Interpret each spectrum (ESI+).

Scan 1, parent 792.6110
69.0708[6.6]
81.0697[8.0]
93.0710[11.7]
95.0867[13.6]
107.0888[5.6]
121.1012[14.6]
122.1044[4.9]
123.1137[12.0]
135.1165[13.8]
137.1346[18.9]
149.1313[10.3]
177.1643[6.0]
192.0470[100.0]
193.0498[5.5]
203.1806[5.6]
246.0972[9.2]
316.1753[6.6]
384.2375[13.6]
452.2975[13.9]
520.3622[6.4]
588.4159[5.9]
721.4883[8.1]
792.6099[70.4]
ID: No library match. No confident formula. By mass alone: 135.1165 C10H15+, 121.1012 C9H13+, 93.0710 C7H9+, 81.0697 C6H9+, 69.0708 C5H9+. Eluted at 12.3 min.

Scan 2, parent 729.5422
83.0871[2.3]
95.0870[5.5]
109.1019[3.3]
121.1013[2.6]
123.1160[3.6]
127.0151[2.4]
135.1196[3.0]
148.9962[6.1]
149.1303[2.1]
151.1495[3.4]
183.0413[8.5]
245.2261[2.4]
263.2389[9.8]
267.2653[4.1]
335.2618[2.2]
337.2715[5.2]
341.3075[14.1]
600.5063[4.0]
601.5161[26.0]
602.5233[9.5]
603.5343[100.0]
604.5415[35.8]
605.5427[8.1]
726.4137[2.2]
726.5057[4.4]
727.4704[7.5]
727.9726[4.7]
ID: [M+H]+ of C41H77O8P; a weak lead is CCCCCC=CCC=CCCCCCCCC(=O)OC(COC(=O)CCCCCCCCCCCCCCCCC)COP(=O)(O)OCC or something close to it. Eluted at 11.3 min.
Assigned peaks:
- 183.0413 C5H12O5P+
- 263.2389 C18H31O+
- 341.3075 C21H41O3+
- 601.5161 C39H69O4+
- 603.5343 C39H71O4+
- 604.5415 C39H72O4+•
Chance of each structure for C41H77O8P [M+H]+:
- CCCCCC=CCC=CCCCCCCCC(=O)OC(COC(=O)CCCCCCCCCCCCCCCCC)COP(=O)(O)OCC (63%)
- other (37%)

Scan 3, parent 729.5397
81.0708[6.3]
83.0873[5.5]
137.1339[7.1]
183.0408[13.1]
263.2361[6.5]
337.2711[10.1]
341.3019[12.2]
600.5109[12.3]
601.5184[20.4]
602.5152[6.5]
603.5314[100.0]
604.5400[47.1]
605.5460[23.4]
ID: The ion is C41H78O8P+. Eluted at 8.3 min.

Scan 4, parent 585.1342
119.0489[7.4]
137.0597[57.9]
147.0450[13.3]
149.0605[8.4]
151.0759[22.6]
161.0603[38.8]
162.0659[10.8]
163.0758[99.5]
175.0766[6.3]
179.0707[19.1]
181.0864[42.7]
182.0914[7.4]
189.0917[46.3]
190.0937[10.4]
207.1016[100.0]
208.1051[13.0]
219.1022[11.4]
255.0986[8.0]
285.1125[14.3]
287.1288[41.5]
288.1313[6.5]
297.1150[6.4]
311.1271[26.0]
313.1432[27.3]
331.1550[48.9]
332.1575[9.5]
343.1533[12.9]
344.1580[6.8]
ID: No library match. No confident formula. Eluted at 2.9 min.

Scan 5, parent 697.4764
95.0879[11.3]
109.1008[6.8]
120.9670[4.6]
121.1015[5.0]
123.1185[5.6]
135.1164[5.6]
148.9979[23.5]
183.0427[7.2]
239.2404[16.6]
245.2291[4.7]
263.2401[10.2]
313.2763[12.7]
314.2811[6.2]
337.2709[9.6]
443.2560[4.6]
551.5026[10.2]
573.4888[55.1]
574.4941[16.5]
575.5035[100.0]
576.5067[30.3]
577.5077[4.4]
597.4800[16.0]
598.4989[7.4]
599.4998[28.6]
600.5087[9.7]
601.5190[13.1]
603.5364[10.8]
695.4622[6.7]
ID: C39H70O8P+; most likely C39H69O8P as [M+H]+. No structure assigned. This scan alone may not settle the call. Eluted at 10.1 min.
Assigned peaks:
- 109.1008 C8H13+
- 121.1015 C9H13+
- 135.1164 C10H15+
- 183.0427 C5H12O5P+
- 443.2560 C23H40O6P+
- 551.5026 C35H67O4+
- 573.4888 C37H65O4+
- 575.5035 C37H67O4+
- 601.5190 C39H69O4+ (loss of HO4P)

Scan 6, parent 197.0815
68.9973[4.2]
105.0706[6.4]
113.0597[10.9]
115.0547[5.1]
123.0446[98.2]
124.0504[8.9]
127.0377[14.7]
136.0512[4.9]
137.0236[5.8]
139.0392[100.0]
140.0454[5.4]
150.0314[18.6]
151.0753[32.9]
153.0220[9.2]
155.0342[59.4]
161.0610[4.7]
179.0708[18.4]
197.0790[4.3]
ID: [M+H]+ of C10H12O4; best candidate, uncertain: 1-(2,4,6-trihydroxyphenyl)butan-1-one, CCCC(=O)c1c(O)cc(O)cc1O. Eluted at 3.9 min.
Assigned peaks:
- 68.9973 C3HO2+
- 105.0706 C8H9+ (loss of C2H4O4)
- 113.0597 C6H9O2+ (loss of C4H4O2)
- 115.0547 C9H7+ (loss of CH6O4)
- 123.0446 C7H7O2+ (loss of C3H6O2)
- 137.0236 C7H5O3+ (loss of C3H8O)
- 139.0392 C7H7O3+ (loss of C3H6O)
- 150.0314 C8H6O3+•
- 151.0753 C9H11O2+ (loss of CH2O2)
- 155.0342 C7H7O4+ (loss of C3H6)
- 179.0708 C10H11O3+ (loss of H2O)
- 197.0790 precursor
Chance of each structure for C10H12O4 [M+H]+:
- 1-(2,4,6-trihydroxyphenyl)butan-1-one, CCCC(=O)c1c(O)cc(O)cc1O (53%)
- 2',4',5'-Trihydroxybutyrophenone, CCCC(=O)c1cc(O)c(O)cc1O (17%)
- 1-(2,3,5-trihydroxyphenyl)butan-1-one, CCCC(=O)c1cc(O)cc(O)c1O (3%)
- 1-(2,3,4-trihydroxyphenyl)butan-1-one, CCCC(=O)c1ccc(O)c(O)c1O (3%)
- other (24%)

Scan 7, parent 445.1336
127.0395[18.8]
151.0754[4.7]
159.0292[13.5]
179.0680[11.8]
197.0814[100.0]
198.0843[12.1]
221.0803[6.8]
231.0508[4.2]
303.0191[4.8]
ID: C19H25O12+; most likely C19H24O12 as [M+H]+. No structure assigned. Eluted at 4.2 min.
Assigned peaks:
- 127.0395 C6H7O3+
- 151.0754 C9H11O2+
- 159.0292 C6H7O5+
- 197.0814 C10H13O4+
- 221.0803 C12H13O4+
- 231.0508 C9H11O7+

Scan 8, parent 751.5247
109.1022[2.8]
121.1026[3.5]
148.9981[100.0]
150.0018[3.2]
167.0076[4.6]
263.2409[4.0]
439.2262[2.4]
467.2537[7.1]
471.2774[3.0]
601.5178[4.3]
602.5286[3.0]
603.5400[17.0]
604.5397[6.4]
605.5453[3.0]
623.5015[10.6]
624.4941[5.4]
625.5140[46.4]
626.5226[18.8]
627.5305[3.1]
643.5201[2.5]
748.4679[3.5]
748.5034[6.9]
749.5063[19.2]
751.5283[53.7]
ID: C41H77NaO8P+; most likely C41H77O8P as [M+Na]+. No structure assigned. Eluted at 12.6 min.
Assigned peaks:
- 148.9981 C2H7NaO4P+
- 167.0076 C2H9NaO5P+
- 467.2537 C23H41NaO6P+
- 626.5226 C39H71NaO4+•
- 751.5283 precursor
Chance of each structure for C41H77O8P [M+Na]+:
- CCCCCCCCC=CCCCCCCCC(=O)OCC(COP(=O)(O)OCC)OC(=O)CCCCCCCC=CCCCCCCCC (30%)
- CCCCCCCCC=CCCCCCCCC(=O)OCC(COP(=O)(OC)OC)OC(=O)CCCCCCCC=CCCCCCCCC (7%)
- other (63%)

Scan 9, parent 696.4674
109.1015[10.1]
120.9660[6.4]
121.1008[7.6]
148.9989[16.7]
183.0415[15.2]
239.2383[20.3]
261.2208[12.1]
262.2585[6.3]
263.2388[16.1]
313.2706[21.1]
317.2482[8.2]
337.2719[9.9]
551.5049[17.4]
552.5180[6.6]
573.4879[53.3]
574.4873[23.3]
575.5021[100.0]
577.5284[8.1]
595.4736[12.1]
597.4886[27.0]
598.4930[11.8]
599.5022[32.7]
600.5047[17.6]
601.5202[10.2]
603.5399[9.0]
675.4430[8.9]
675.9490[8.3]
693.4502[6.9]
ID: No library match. No confident formula. By mass alone: 121.1008 C9H13+, 109.1015 C8H13+. Eluted at 10.0 min.

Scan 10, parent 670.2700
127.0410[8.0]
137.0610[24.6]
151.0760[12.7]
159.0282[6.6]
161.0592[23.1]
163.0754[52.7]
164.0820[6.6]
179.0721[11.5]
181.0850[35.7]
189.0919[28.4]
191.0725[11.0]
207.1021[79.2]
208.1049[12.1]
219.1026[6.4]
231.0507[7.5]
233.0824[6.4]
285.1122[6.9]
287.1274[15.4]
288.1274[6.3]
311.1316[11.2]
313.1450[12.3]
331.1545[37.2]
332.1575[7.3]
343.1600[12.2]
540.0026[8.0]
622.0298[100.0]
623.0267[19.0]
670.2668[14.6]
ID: C31H44NO15+; most likely C31H40O15 as [M+NH4]+. No structure assigned. Eluted at 3.3 min.
Assigned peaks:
- 151.0760 C9H11O2+
- 159.0282 C6H7O5+
- 161.0592 C10H9O2+
- 163.0754 C10H11O2+
- 179.0721 C13H9N+•
- 181.0850 C10H13O3+
- 189.0919 C12H13O2+
- 191.0725 C14H9N+•
- 207.1021 C12H15O3+
- 219.1026 C13H15O3+
- 231.0507 C9H11O7+
- 233.0824 C13H13O4+
- 285.1122 C17H17O4+
- 287.1274 C17H19O4+
- 288.1274 C9H22NO9+
- 311.1316 C22H17NO+•
- 313.1450 C19H21O4+
- 331.1545 C19H23O5+
- 343.1600 C13H27O10+
- 670.2668 precursor

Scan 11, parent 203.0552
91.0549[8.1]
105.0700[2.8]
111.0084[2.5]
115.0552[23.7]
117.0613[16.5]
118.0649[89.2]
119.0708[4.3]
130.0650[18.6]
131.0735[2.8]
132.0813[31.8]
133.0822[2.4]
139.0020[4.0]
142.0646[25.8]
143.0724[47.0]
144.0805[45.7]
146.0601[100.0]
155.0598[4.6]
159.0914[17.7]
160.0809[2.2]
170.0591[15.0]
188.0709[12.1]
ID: The ion is C8H11O6+. This scan alone may not settle the call. Much of the strong signal is not assigned to this ion. Eluted at 0.9 min.

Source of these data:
Source given for the study: food metagenome
MS platform: maXis
Material: Strawberries_raw
Setting: solid material, frozen
Method: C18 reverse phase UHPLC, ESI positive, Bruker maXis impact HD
Extract: ethanol-water (19:1)
Food category: food_source_plant
Project: GFOP - Food - Beverage - Data set 1
